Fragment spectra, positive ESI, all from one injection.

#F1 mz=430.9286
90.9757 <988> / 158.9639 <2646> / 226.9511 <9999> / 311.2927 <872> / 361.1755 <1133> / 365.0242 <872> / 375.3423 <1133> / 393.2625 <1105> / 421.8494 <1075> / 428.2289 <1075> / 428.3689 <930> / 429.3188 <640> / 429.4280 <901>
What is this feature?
Likely inorganic or metal-containing ion. A better scan would help confirm this. Retention time: 605 s.

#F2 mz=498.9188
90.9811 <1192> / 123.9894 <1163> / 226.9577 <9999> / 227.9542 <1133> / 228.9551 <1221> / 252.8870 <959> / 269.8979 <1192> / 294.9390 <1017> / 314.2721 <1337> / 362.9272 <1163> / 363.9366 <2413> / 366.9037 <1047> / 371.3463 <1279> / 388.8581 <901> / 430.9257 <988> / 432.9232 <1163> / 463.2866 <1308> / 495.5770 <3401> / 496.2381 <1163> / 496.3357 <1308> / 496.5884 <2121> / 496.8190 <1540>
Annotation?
Likely inorganic or metal-containing ion. Retention time: 608 s.

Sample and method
Organism or sample type: Homo sapiens
MS platform: maXis
Extract: ethanol-water (1:1)
Clinical group: healthy
Material: skin swab
Method: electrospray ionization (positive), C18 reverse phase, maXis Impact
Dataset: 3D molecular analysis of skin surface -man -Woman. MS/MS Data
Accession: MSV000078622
